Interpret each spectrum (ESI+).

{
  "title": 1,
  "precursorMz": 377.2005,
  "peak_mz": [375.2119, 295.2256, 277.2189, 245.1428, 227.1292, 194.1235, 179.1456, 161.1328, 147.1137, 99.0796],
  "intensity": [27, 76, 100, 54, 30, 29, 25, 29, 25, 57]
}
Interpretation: Fragments with one fitting formula: 161.1328 C12H17+. tR 4.0 min.

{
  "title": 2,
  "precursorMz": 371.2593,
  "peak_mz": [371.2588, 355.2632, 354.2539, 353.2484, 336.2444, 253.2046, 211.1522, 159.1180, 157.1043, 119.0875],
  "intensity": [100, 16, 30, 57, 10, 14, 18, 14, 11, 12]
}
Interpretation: Composition C24H35O3+; not identified further. May be an in-source fragment. tR 4.2 min.

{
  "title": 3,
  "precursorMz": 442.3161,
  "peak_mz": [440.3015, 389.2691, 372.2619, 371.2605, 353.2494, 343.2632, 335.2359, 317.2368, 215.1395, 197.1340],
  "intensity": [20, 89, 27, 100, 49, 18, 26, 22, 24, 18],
  "assignment": ["", "C24H37O4+ loss of 2 H2O + NH3", "", "C24H35O3+ loss of H9NO3", "C24H33O2+ loss of H11NO4", "C23H35O2+ loss of CH9NO4", "", "", "", "C15H17+"]
}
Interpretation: Ion formula probably C24H44NO6+. Confidence 0.86. tR 4.2 min.
Ranked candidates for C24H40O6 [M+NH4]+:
CC(CCC(=O)O)C1CCC2C3C(O)C(O)C4CC(O)CCC4(C)C3CC(O)C12C (0.22)
CC(CCC(=O)O)C1CCC2C3C(O)CC4CCC(O)C(O)C4(C)C3CC(O)C12C (0.09)
CC(CCC(=O)O)C1CCC2C3C(O)CC4C(O)CC(O)CC4(C)C3CC(O)C12C (0.05)
CC(CCC(=O)O)C1CCC2C3C(O)CC4(O)CC(O)CCC4(C)C3CC(O)C12C (0.05)
CC(CCC(=O)O)C1CCC2C3C(O)CC4CCCC(O)(O)C4(C)C3CC(O)C12C (0.05)
not listed (0.54)

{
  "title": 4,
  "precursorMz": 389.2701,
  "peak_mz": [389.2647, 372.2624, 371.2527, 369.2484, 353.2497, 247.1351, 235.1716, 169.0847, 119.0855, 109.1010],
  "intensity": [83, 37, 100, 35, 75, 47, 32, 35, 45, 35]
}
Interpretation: Neutral losses: 2 H2O to 353.2497. Fragments with one fitting formula: 119.0855 C9H11+. tR 3.9 min.

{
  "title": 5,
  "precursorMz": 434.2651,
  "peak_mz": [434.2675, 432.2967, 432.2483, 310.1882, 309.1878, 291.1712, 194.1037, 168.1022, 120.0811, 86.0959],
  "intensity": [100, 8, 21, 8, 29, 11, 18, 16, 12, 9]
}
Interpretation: Fragments with one fitting formula: 120.0811 C8H10N+, 86.0959 C5H12N+. Often a marker: 120.0811 (phenylalanine immonium), 86.0959 (leucine or isoleucine immonium); isomers are possible. Formula candidates: C23H36N3O5+ (score 0.08, explains 78%). tR 3.9 min.

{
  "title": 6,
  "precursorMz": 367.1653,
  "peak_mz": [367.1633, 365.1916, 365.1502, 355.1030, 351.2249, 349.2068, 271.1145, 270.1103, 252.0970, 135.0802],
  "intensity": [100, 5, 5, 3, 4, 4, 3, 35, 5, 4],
  "assignment": ["precursor", "", "", "", "", "", "", "C14H17NNaO3+ loss of C5H7NO", "", "C9H11O+"]
}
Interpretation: C19H24N2NaO4+; most likely C19H24N2O4 as [M+Na]+. No structure assigned. A better scan would help confirm this. Confidence 0.70. tR 3.8 min.

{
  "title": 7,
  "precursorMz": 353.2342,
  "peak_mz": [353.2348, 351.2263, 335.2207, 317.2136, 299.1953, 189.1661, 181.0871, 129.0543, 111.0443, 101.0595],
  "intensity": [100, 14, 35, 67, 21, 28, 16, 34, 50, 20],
  "assignment": ["precursor", "", "C20H31O4+ loss of H2O", "C20H29O3+ loss of 2 H2O", "", "", "C10H13O3+ loss of C10H20O2", "C6H9O3+", "C6H7O2+", "C5H9O2+"]
}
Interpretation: C20H33O5+; most likely C20H32O5 as [M+H]+. No structure assigned. Confidence 0.71. tR 4.1 min.

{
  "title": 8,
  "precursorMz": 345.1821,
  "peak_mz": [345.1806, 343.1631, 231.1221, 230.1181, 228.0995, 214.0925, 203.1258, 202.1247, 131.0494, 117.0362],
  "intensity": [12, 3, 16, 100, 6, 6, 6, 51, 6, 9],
  "assignment": ["precursor", "", "", "C14H16NO2+ loss of C5H9NO2", "", "", "", "C13H16NO+ loss of C6H9NO3", "C9H7O+", ""]
}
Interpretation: C19H25N2O4+; most likely C19H24N2O4 as [M+H]+. No structure assigned. A better scan would help confirm this. Confidence 0.86. tR 3.9 min.

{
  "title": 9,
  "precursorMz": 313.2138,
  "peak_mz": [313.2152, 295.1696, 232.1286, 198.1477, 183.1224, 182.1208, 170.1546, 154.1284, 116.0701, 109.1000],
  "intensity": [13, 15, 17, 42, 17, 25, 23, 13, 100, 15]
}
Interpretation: Composition C16H29N2O4+; not identified further. A better scan would help confirm this. tR 4.1 min.

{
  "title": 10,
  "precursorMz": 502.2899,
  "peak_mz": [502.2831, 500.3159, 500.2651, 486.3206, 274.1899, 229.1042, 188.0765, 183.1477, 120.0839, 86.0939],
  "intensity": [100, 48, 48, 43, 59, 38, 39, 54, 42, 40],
  "assignment": ["precursor", "", "", "", "C11H24N5O3+", "C15H17S+", "", "", "C5H14NS+", ""]
}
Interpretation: Ion formula probably C26H40N5O3S+. A better scan would help confirm this. Confidence 0.50. tR 4.1 min.

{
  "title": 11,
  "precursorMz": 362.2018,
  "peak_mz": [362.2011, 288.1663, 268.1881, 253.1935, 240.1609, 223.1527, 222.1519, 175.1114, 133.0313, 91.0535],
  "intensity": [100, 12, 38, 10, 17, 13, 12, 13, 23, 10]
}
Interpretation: Unknown. tR 4.1 min.

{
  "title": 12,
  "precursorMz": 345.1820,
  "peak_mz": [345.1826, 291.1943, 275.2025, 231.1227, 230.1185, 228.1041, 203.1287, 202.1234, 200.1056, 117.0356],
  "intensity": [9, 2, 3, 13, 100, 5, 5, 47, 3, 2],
  "assignment": ["precursor", "", "", "", "C14H16NO2+ loss of C5H9NO2", "C14H14NO2+ loss of C5H11NO2", "", "C13H16NO+ loss of C6H9NO3", "", ""]
}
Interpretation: C19H25N2O4+; most likely C19H24N2O4 as [M+H]+. No structure assigned. Confidence 0.73. tR 3.9 min.
Ranked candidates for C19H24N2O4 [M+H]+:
CC(C)C(NC(=O)C=Cc1ccccc1)C(=O)N1CCCC1C(=O)O (0.16)
O=C(O)C1CCCN1C(=O)C1CCCN1C(=O)CCc1ccccc1 (in silico) (0.07)
not listed (0.77)

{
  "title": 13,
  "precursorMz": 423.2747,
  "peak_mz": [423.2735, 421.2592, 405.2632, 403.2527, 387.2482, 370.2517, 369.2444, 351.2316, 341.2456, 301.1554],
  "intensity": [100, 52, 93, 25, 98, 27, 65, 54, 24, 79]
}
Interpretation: C24H39O6+; most likely C24H38O6 as [M+H]+. No structure assigned. tR 4.0 min.

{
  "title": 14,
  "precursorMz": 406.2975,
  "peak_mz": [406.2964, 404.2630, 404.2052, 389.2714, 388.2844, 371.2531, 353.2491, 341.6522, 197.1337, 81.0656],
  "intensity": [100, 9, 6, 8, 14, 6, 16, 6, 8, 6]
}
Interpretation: Composition C24H40NO4+; not identified further. tR 3.9 min.

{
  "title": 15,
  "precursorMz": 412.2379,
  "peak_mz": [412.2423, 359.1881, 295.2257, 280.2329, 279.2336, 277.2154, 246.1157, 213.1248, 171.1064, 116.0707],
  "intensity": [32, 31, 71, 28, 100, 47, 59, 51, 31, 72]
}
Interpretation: Fragments with one fitting formula: 116.0707 C5H10NO2+. tR 4.0 min.

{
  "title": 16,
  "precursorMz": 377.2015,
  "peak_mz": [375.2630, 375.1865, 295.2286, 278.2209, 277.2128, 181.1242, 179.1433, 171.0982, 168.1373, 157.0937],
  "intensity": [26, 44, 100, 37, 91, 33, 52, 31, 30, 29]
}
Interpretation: Unknown. tR 3.9 min.

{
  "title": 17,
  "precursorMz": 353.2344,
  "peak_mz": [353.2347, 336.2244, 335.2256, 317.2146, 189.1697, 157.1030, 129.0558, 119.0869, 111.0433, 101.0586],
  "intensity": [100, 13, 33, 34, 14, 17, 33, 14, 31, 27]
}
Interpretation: Neutral losses: H2O to 335.2256, 2 H2O to 317.2146. Fragments with one fitting formula: 119.0869 C9H11+. tR 4.1 min.

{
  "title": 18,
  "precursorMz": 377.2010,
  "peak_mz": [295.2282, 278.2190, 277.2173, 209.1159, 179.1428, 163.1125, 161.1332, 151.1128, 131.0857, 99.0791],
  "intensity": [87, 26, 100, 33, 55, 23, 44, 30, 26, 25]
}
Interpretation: Fragments with one fitting formula: 161.1332 C12H17+, 151.1128 C10H15O+, 131.0857 C10H11+. tR 4.1 min.

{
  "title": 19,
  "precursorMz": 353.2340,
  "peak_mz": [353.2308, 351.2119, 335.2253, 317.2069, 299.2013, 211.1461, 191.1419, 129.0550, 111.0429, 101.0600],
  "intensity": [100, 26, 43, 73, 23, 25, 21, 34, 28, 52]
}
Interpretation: C20H33O5+; most likely C20H32O5 as [M+H]+. No structure assigned. tR 4.1 min.

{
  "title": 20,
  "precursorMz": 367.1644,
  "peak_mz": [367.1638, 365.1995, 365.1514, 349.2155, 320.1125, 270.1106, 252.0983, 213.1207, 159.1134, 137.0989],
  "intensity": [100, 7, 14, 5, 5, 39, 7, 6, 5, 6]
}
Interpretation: Ion formula probably C19H24N2NaO4+. A better scan would help confirm this. tR 3.9 min.

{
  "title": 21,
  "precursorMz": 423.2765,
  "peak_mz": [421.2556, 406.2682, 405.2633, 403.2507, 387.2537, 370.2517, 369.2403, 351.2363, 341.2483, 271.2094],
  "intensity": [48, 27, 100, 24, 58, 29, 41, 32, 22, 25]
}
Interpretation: Neutral losses: 2 H2O to 387.2537. tR 4.0 min.

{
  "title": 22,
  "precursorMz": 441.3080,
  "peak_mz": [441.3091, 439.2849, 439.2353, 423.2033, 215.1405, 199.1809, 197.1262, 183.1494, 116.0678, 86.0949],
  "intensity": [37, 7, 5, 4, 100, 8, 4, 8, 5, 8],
  "assignment": ["precursor", "", "", "", "C10H19N2O3+", "C11H23N2O+", "C5H17N4O4+", "C10H19N2O+", "", ""]
}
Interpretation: Ion formula probably C22H41N4O5+. Confidence 0.61. tR 3.8 min.

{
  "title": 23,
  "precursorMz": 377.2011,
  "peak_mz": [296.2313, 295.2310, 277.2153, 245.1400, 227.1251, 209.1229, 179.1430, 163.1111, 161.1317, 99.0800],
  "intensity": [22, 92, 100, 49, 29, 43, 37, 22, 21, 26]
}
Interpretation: Unassigned. tR 4.1 min.

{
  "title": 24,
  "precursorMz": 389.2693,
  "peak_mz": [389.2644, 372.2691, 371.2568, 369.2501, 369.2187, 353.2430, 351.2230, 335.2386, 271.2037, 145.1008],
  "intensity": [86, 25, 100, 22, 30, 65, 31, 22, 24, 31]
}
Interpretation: Neutral losses: 3 H2O to 335.2386. tR 4.2 min.

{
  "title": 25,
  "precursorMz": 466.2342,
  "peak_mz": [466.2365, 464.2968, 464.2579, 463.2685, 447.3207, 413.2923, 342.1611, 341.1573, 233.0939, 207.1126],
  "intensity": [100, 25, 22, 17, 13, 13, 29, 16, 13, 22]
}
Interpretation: Ion formula probably C26H32N3O5+. tR 3.9 min.

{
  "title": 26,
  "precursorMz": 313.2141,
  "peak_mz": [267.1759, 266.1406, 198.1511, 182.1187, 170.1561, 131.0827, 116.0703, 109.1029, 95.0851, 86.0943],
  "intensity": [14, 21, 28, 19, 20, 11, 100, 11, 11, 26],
  "assignment": ["", "", "", "C10H16NO2+ loss of C6H13NO2", "", "C5H11N2O2+ loss of C11H18O2", "C5H10NO2+ loss of C11H19NO2", "", "C7H11+", ""]
}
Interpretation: C16H29N2O4+; most likely C16H28N2O4 as [M+H]+. No structure assigned. A better scan would help confirm this. Confidence 0.76. tR 4.1 min.

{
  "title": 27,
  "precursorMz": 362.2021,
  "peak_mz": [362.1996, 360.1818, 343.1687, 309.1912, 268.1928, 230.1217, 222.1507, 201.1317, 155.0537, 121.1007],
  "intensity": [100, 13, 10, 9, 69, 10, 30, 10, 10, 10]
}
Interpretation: Unknown. tR 4.1 min.

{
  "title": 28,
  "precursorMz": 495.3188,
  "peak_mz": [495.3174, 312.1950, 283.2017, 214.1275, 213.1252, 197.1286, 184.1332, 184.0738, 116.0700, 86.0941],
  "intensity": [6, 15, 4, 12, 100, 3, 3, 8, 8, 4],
  "assignment": ["precursor", "", "", "", "C10H17N2O3+", "", "", "", "C5H10NO2+", ""]
}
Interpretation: Ion formula probably C25H43N4O6+. Confidence 0.67. tR 4.0 min.

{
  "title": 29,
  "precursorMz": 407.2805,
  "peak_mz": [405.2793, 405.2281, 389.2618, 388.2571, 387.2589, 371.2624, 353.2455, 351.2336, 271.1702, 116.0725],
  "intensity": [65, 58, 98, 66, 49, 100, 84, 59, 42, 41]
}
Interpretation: Ion formula probably C24H39O5+. tR 4.0 min.

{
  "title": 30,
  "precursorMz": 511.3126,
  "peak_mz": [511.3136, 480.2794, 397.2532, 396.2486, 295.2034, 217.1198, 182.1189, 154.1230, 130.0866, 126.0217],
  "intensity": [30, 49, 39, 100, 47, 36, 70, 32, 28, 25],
  "assignment": ["precursor", "", "", "C20H34N3O5+ loss of C5H9NO2", "C16H27N2O3+", "C9H17N2O4+", "C10H16NO2+", "C9H16NO+", "C6H12NO2+", ""]
}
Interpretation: C25H43N4O7+; most likely C25H42N4O7 as [M+H]+. No structure assigned. Confidence 0.88. tR 3.9 min.

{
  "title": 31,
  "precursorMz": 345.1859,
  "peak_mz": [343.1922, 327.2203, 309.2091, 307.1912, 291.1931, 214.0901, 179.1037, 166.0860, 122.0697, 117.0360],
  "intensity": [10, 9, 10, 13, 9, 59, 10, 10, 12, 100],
  "assignment": ["", "", "", "", "", "C10H16NO2S+ loss of C6H13NO2", "C6H15N2O4+ loss of C10H14S", "C9H12NO2+ loss of C7H17NO2S", "", "C5H9OS+"]
}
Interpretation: Ion formula probably C16H29N2O4S+. A better scan would help confirm this. Confidence 0.65. tR 4.0 min.

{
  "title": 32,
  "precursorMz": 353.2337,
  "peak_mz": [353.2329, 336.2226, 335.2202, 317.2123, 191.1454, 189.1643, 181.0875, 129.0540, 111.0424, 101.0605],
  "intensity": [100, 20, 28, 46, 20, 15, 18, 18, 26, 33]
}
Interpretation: Composition C20H33O5+; not identified further. tR 4.1 min.

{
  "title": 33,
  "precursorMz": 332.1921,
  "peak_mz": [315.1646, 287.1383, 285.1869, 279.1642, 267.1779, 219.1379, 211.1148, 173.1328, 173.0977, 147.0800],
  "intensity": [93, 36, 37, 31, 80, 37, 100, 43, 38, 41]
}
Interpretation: Neutral losses: NH3 to 315.1646. tR 4.0 min.

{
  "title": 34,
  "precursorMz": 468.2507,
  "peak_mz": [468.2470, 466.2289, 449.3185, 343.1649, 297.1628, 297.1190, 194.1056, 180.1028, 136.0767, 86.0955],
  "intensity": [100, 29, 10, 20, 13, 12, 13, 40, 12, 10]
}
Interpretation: Fragments with one fitting formula: 136.0767 C8H10NO+, 86.0955 C5H12N+. Often a marker: 136.0767 (tyrosine immonium), 86.0955 (leucine or isoleucine immonium); isomers are possible. tR 3.9 min.

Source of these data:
Organism: Mus musculus
Acquired on: maXis
This injection: treatment: high-fat diet; genotype: Cd8a knockout; strain: C57Bl/6; method: reverse phase C18, ESI positive, maXis Impact HD; health: NASH, HCC, CD8KO; extract: ethanol-water (9:1); time: 11 months; material: feces; antibiotics: none
Study: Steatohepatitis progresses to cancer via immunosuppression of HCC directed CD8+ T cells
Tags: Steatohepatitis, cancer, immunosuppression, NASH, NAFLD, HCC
